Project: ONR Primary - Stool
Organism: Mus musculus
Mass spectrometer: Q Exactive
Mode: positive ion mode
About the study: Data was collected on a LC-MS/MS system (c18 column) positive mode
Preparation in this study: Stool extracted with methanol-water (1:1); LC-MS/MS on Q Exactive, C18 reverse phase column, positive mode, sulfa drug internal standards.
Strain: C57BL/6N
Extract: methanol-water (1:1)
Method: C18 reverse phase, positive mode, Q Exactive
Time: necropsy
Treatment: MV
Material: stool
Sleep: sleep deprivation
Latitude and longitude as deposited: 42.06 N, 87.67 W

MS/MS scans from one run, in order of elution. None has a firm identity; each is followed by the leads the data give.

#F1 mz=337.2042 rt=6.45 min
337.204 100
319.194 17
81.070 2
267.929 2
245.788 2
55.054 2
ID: Precursor loses H2O to 319.194. Low-mass fragments fit 81.070 C6H9+, 55.054 C4H7+. Formula candidates: C19H30ClN2O+ 0.14. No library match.

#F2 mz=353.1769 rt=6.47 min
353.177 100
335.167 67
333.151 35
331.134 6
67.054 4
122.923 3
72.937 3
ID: Precursor loses H2O to 335.167. The ion is C20H22FN4O+. A better scan would help confirm this.

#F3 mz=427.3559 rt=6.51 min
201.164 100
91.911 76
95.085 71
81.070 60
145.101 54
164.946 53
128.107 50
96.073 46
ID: Fragments: 201.164 C15H21+, 95.085 C7H11+. Ion formula probably C29H47O2+.
Chance of each structure for C29H46O2 [M+H]+: CCC(C=CC(C)C1CCC2C3=CC4OC45CC(O)CCC5(C)C3CCC21C)C(C)C, p=0.09 | Stigmast-22-ene-3,6-dione, CCC(C=CC(C)C1CCC2C3CC(=O)C4CC(=O)CCC4(C)C3CCC12C)C(C)C, p=0.04 | not listed, p=0.87
